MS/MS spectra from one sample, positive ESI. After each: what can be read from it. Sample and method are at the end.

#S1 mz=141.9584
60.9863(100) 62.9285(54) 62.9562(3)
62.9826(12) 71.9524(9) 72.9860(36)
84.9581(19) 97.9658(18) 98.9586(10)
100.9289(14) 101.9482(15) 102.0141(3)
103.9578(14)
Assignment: Reads as inorganic or metal-containing ion. Confidence 0.80. tR 730 s.

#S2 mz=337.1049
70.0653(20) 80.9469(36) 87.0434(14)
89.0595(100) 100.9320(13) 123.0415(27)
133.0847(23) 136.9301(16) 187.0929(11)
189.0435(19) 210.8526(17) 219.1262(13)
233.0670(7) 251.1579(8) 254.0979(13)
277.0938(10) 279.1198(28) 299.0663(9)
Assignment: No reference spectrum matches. No confident formula. By mass alone: 89.0595 C4H9O2+, 87.0434 C4H7O2+, 70.0653 C4H8N+. tR 731 s.

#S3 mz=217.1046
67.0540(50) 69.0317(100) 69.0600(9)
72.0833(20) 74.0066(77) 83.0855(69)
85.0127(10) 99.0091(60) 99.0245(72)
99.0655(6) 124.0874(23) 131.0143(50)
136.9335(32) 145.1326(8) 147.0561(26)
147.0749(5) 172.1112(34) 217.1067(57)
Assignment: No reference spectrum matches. No confident formula. By mass alone: 99.0655 C3H7N4+, 67.0540 C5H7+. tR 733 s.

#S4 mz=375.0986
101.0206(15)(C2H6NaO3+) 101.9403(4) 120.0092(7)
133.0849(3) 161.8983(6) 189.9893(3)
202.0684(4) 203.0410(10) 219.1490(3)
253.1302(100)(C14H18N2NaO+ (loss of C2H2O4S)) 253.2014(3) 254.1324(26)
255.1137(4) 283.1454(3) 287.1181(3)
288.1049(11)(C16H18NO2S+ (loss of H2NNaO3)) 289.1387(19) 345.1861(3)
Assignment: Likely formula C16H20N2O5S ([M+Na]+, ion C16H20N2NaO5S+). A better scan would help confirm this. Confidence 0.83. tR 733 s.
Ranked candidates for C16H20N2O5S [M+Na]+: Benzylpenicilloic acid, CC1(C)SC(C(NC(=O)Cc2ccccc2)C(=O)O)NC1C(=O)O 0.43; CC(C)(S)C(NC=C(NC(=O)Cc1ccccc1)C(=O)O)C(=O)O 0.08; CC1(C)C(C(=O)O)N2C(=O)C(NC(=O)Cc3ccccc3)C2[SH]1O 0.04; none of these 0.45

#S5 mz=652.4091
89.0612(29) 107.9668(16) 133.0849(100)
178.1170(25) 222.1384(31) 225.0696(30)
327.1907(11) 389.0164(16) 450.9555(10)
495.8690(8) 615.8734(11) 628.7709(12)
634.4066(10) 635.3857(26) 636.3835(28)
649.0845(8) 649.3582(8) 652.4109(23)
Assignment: [M+NH4]+ of C28H58O15, probably HO-PEG14-OH, OCCOCCOCCOCCOCCOCCOCCOCCOCCOCCOCCOCCOCCOCCO. tR 733 s.

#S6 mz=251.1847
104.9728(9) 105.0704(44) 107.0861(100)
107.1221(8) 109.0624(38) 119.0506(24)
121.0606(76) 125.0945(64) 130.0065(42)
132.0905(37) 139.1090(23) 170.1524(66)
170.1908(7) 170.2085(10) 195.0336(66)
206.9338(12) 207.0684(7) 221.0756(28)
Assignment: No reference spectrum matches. No confident formula. By mass alone: 107.0861 C8H11+, 105.0704 C8H9+. tR 733 s.

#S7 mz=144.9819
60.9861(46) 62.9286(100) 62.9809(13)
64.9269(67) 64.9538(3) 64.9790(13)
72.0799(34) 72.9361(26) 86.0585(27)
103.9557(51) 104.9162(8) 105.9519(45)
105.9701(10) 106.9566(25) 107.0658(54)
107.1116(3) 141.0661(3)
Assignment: Reads as inorganic or metal-containing ion. Confidence 0.65. tR 733 s.

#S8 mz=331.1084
62.9814(34) 76.0382(33)(C2H6NO2+) 87.9799(45)
112.9888(21) 123.0783(32)(C6H12NaO+) 123.1174(100)(C9H15+)
129.0885(36) 157.0046(39) 162.0894(16)(C8H13NNaO+ (loss of C7H7NO2S))
165.0497(21) 213.0998(19)(C11H14N2NaO+ (loss of C4H6O2S)) 214.9092(23)
231.1486(31)(C14H19N2O+ (loss of CHNaO2S)) 241.1667(46) 253.1307(97)(C14H18N2NaO+ (loss of CH2O2S))
281.1365(43) 293.1366(34) 331.1092(64)(precursor)
Assignment: Tentative composition C15H20N2NaO3S+. Confidence 0.54. tR 736 s.

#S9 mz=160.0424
67.0541(26)(C5H7+ (loss of CH3NO2S)) 78.9454(11) 87.0256(51)(C4H7S+ (loss of C2H3NO2))
87.0601(3) 88.9528(21) 91.0525(34)
96.9608(61) 96.9882(9) 97.0045(3)
114.0361(100)(C5H8NS+ (loss of CH2O2)) 114.0844(3) 120.0778(23)
Assignment: Likely formula C6H9NO2S ([M+H]+, ion C6H10NO2S+). Confidence 0.71. tR 736 s.
Ranked candidates for C6H9NO2S [M+H]+: 2,5,6,7-tetrahydro-1,4-thiazepine-3-carboxylic acid, O=C(O)C1=NCCCSC1 (in silico) 0.11; none of these 0.89

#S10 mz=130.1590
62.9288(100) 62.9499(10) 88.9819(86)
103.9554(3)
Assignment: The ion is C8H20N+. Some main peaks are unassigned, so the spectrum may be mixed. tR 736 s.

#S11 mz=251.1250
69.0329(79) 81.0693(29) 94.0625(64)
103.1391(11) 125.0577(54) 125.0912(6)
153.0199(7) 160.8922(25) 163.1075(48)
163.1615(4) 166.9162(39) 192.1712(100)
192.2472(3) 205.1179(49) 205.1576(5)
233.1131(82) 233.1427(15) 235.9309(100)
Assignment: Tentative composition C12H20NaO4+. A better scan would help confirm this. tR 738 s.

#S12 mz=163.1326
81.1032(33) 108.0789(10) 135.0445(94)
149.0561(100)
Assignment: Likely formula C8H18O3 ([M+H]+, ion C8H19O3+). Some main peaks are unassigned, so the spectrum may be mixed. tR 741 s.

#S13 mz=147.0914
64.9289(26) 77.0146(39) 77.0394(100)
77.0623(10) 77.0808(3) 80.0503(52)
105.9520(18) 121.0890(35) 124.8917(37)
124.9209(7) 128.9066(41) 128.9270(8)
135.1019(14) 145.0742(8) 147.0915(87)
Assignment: Tentative composition C9H11N2+. tR 741 s.

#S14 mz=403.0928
91.0253(39) 96.9355(17) 116.0704(31)(C5H10NO2+)
176.0704(14)(C10H10NO2+) 193.0527(21)(C7H13O4S+) 197.1640(20)
198.0494(24) 200.0126(24)(C9H7NNaOS+) 211.0483(21)(C10H8N2NaO2+ (loss of C7H12O4S))
229.0376(26) 239.0412(33)(C11H8N2NaO3+ (loss of C6H12O3S)) 253.1284(76)
267.0379(23)(C12H8N2NaO4+ (loss of C5H12O2S)) 285.0529(15)(C11H13N2O5S+ (loss of C6H7NaO)) 297.9904(29)
330.0925(13)(C15H17NNaO6+ (loss of C2H3NS)) 373.1716(20) 403.0908(100)(precursor)
Assignment: Tentative composition C17H20N2NaO6S+. Another ion of the same compound would help confirm this. Confidence 0.60. tR 741 s.

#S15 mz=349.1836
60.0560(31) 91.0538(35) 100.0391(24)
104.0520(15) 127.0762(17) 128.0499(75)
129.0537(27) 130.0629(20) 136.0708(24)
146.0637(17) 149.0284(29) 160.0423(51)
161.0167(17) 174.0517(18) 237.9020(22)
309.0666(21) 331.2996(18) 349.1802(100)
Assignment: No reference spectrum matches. No confident formula. By mass alone: 128.0499 C9H6N+, 100.0391 C4H6NO2+, 91.0538 C7H7+. tR 742 s.

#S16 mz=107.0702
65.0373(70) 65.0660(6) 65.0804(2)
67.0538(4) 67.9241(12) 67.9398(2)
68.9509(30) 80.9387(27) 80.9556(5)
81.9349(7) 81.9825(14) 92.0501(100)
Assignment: Tentative composition C4H11O3+. Some main peaks are unassigned, so the spectrum may be mixed. tR 744 s.

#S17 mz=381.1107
60.0542(23) 91.0551(24) 103.0373(20)
113.0266(23) 123.0422(15) 126.0357(17)
128.0527(22)(C6H10NS+) 139.0569(12)(C8H11S+) 160.0422(100)(C6H10NO2S+)
187.0841(22) 189.0681(25)(C7H13N2O2S+ (loss of C10H8O4)) 199.0540(47)
217.0625(12)(C8H13N2O3S+ (loss of C9H8O3)) 225.0926(14) 245.0585(31)(C9H13N2O4S+ (loss of C8H8O2))
277.0712(18)(C14H13O6+ (loss of C3H8N2S)) 296.1433(22) 309.1269(51)(C15H21N2O3S+ (loss of C2O3))
Assignment: Tentative composition C17H21N2O6S+. A better scan would help confirm this. Confidence 0.69. tR 744 s.

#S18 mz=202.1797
62.0601(89)(C2H8NO+ (loss of C9H16O)) 62.0924(7) 88.9869(9)
95.0748(8) 102.0904(100)(C5H12NO+ (loss of C6H12O)) 109.0245(20)
199.0079(56) 202.1784(61)(precursor)
Assignment: [M+H]+ of C11H23NO2, probably 4-Hydroxy-1-(2-hydroxyethyl)-2,2,6,6-tetramethylpiperidine, CC1(C)CC(O)CC(C)(C)N1CCO. Confidence 0.75. tR 744 s.
Ranked candidates for C11H23NO2 [M+H]+: 4-Hydroxy-1-(2-hydroxyethyl)-2,2,6,6-tetramethylpiperidine, CC1(C)CC(O)CC(C)(C)N1CCO 0.75; none of these 0.25

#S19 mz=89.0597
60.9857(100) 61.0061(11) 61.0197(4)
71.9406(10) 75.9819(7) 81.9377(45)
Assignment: Tentative composition C4H9O2+. Some main peaks are unassigned, so the spectrum may be mixed. tR 744 s.

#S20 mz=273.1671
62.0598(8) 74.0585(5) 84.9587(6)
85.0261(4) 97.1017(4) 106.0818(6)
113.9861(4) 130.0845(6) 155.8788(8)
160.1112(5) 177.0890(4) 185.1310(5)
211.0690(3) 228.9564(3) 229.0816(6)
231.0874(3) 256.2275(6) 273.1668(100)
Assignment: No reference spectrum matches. No confident formula. By mass alone: 160.1112 C11H14N+, 97.1017 C7H13+, 62.0598 C2H8NO+. tR 746 s.

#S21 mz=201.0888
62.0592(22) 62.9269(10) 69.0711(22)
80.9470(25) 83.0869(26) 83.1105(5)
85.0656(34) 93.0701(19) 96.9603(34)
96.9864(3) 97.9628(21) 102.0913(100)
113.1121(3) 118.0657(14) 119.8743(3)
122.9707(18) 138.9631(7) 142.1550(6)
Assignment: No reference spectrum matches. No confident formula. By mass alone: 102.0913 C5H12NO+, 93.0701 C7H9+, 85.0656 C5H9O+, 62.0592 C2H8NO+. tR 747 s.

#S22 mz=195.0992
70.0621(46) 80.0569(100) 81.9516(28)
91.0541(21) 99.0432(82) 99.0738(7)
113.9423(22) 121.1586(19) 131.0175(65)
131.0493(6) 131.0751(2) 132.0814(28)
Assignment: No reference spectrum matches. No confident formula. tR 749 s.

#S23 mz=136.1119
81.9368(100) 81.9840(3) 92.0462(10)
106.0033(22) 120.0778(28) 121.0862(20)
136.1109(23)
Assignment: The ion is C9H14N+. Some main peaks are unassigned, so the spectrum may be mixed. tR 749 s.

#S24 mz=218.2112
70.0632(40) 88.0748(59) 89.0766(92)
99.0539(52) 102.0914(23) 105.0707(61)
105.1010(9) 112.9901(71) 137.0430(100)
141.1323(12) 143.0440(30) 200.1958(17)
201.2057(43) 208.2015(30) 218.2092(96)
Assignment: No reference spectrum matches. No confident formula. By mass alone: 102.0914 C5H12NO+, 88.0748 C4H10NO+. tR 750 s.

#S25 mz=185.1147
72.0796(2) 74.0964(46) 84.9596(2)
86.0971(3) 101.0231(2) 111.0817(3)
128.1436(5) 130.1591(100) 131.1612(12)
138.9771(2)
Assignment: Tentative composition C8H18NaO3+. Another ion of the same compound would help confirm this. Some main peaks are unassigned, so the spectrum may be mixed. tR 752 s.

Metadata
Sample origin: Homo sapiens
Acquired on: 6540 Q-TOF LC/MS
Preparation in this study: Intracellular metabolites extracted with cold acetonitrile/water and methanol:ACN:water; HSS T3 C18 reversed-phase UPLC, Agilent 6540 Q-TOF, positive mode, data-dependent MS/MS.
Time: 16 h
Material: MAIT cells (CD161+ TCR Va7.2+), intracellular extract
Treatment: IL-12/IL-18 plus anti-CD3/CD28
Dataset: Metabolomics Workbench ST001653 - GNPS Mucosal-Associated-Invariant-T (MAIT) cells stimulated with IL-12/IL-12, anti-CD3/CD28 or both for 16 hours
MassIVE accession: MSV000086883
